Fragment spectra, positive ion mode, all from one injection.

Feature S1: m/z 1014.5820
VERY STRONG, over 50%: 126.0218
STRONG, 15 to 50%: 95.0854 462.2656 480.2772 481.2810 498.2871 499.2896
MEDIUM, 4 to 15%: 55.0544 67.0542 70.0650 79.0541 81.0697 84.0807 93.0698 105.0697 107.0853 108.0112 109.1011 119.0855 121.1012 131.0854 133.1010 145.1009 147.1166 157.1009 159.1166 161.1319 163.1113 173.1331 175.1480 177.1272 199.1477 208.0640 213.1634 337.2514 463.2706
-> By mass alone: 161.1319 C12H17+, 159.1166 C12H15+, 157.1009 C12H13+, 147.1166 C11H15+, 145.1009 C11H13+, 133.1010 C10H13+, 131.0854 C10H11+, 121.1012 C9H13+, 119.0855 C9H11+, 109.1011 C8H13+, 107.0853 C8H11+, 105.0697 C8H9+, 95.0854 C7H11+, 93.0698 C7H9+, 84.0807 C5H10N+, 81.0697 C6H9+, 79.0541 C6H7+, 70.0650 C4H8N+, 67.0542 C5H7+, 55.0544 C4H7+. Retention 305 s.

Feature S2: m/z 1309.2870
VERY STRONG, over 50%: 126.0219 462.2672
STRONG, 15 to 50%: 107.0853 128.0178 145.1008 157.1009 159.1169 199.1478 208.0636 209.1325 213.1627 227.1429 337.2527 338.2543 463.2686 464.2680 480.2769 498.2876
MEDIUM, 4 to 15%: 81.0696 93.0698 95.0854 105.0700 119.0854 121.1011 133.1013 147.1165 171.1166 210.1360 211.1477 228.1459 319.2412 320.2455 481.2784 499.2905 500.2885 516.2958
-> By mass alone: 171.1166 C13H15+, 159.1169 C12H15+, 157.1009 C12H13+, 147.1165 C11H15+, 145.1008 C11H13+, 133.1013 C10H13+, 121.1011 C9H13+, 119.0854 C9H11+, 107.0853 C8H11+, 105.0700 C8H9+, 95.0854 C7H11+, 93.0698 C7H9+, 81.0696 C6H9+. Retention 336 s.

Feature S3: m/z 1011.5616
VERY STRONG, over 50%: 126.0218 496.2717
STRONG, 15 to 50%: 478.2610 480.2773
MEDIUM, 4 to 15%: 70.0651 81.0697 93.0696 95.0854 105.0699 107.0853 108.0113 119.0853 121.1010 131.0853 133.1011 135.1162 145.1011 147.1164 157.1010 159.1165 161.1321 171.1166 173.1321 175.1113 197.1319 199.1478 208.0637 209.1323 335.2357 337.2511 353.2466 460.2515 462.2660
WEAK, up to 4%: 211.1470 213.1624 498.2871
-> By mass alone: 161.1321 C12H17+, 159.1165 C12H15+, 157.1010 C12H13+, 147.1164 C11H15+, 145.1011 C11H13+, 133.1011 C10H13+, 131.0853 C10H11+, 119.0853 C9H11+, 107.0853 C8H11+, 105.0699 C8H9+, 95.0854 C7H11+, 93.0696 C7H9+, 81.0697 C6H9+, 70.0651 C4H8N+. Retention 308 s.

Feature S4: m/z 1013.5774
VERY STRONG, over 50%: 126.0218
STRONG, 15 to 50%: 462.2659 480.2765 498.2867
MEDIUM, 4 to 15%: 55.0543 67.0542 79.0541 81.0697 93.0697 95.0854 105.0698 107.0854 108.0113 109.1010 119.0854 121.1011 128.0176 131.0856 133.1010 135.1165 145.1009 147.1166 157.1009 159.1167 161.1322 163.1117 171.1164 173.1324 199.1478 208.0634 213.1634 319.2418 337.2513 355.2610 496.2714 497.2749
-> Best ion formula, uncertain: C52H89N2O13S2+. Another ion of the same compound would help confirm this. Retention 308 s.
Peak assignments: m/z 55.0543 C4H7+ | m/z 67.0542 C5H7+ | m/z 79.0541 C6H7+ | m/z 81.0697 C6H9+ | m/z 93.0697 C7H9+ | m/z 95.0854 C7H11+ | m/z 105.0698 C8H9+ | m/z 107.0854 C8H11+ | m/z 108.0113 C2H6NO2S+ | m/z 109.1010 C8H13+ | m/z 119.0854 C9H11+ | m/z 121.1011 C9H13+ | m/z 126.0218 C2H8NO3S+ | m/z 131.0856 C10H11+ | m/z 133.1010 C10H13+ | m/z 135.1165 C10H15+ | m/z 145.1009 C11H13+ | m/z 147.1166 C11H15+ | m/z 157.1009 C12H13+ | m/z 159.1167 C12H15+ | m/z 161.1322 C12H17+ | m/z 163.1117 C11H15O+ | m/z 171.1164 C13H15+ | m/z 173.1324 C13H17+ | m/z 199.1478 C15H19+ | m/z 208.0634 C7H14NO4S+ | m/z 213.1634 C16H21+ | m/z 462.2659 C26H40NO4S+

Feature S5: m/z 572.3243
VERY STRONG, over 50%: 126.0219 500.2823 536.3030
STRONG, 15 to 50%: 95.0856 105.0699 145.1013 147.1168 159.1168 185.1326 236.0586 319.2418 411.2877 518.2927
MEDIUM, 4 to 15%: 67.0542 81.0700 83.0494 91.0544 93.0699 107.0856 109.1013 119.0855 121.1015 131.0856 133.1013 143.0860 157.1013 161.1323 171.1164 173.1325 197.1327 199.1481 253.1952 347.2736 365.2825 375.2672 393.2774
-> Best ion formula, uncertain: C29H50NO8S+. Class: Steroids and steroid derivatives. Retention 315 s.
Peak assignments: m/z 67.0542 C5H7+ | m/z 81.0700 C6H9+ | m/z 83.0494 C5H7O+ | m/z 91.0544 C7H7+ | m/z 93.0699 C7H9+ | m/z 95.0856 C7H11+ | m/z 105.0699 C8H9+ | m/z 107.0856 C8H11+ | m/z 109.1013 C8H13+ | m/z 119.0855 C9H11+ | m/z 121.1015 C9H13+ | m/z 126.0219 C2H8NO3S+ | m/z 131.0856 C10H11+ | m/z 133.1013 C10H13+ | m/z 143.0860 C11H11+ | m/z 145.1013 C11H13+ | m/z 147.1168 C11H15+ | m/z 157.1013 C12H13+ | m/z 159.1168 C12H15+ | m/z 161.1323 C12H17+ | m/z 171.1164 C13H15+ | m/z 173.1325 C13H17+ | m/z 185.1326 C14H17+ | m/z 197.1327 C15H17+ | m/z 199.1481 C15H19+ | m/z 236.0586 C8H14NO5S+ | m/z 253.1952 C19H25+ | m/z 347.2736 C26H35+ | m/z 365.2825 C26H37O+ | m/z 375.2672 C27H35O+ | m/z 393.2774 C27H37O2+ | m/z 411.2877 C27H39O3+ | m/z 500.2823 C29H42NO4S+ loss of H8O4 | m/z 518.2927 C29H44NO5S+ loss of 3 H2O | m/z 536.3030 C29H46NO6S+ loss of 2 H2O

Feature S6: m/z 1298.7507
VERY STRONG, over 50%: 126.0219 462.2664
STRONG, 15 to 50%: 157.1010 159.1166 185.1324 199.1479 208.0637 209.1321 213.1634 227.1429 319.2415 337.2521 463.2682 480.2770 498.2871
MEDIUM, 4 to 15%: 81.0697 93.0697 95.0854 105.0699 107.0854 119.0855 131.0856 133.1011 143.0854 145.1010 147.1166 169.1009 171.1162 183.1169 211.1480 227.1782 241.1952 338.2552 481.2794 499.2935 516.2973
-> By mass alone: 171.1162 C13H15+, 169.1009 C13H13+, 159.1166 C12H15+, 157.1010 C12H13+, 147.1166 C11H15+, 145.1010 C11H13+, 143.0854 C11H11+, 133.1011 C10H13+, 131.0856 C10H11+, 119.0855 C9H11+, 107.0854 C8H11+, 105.0699 C8H9+, 95.0854 C7H11+, 93.0697 C7H9+, 81.0697 C6H9+. Retention 327 s.

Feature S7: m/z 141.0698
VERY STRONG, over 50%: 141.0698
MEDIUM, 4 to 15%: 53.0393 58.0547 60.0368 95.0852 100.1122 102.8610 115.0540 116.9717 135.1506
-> Best ion formula, uncertain: C11H9+. Retention 333 s.

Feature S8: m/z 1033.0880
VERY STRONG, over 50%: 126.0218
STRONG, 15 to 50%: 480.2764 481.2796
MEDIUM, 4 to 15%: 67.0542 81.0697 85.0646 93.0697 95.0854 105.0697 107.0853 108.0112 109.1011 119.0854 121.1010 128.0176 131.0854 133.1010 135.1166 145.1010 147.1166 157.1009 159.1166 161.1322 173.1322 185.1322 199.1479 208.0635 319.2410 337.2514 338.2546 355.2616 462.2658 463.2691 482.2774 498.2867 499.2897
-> By mass alone: 161.1322 C12H17+, 159.1166 C12H15+, 147.1166 C11H15+, 145.1010 C11H13+, 133.1010 C10H13+, 131.0854 C10H11+, 119.0854 C9H11+, 107.0853 C8H11+, 105.0697 C8H9+, 95.0854 C7H11+, 93.0697 C7H9+, 81.0697 C6H9+. Retention 289 s.

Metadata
Sample origin: Mus musculus
Mass spectrometer: Q Exactive
Extract: 70% methanol
Material: gallbladder
Study: BAAT knockout mouse metabolome
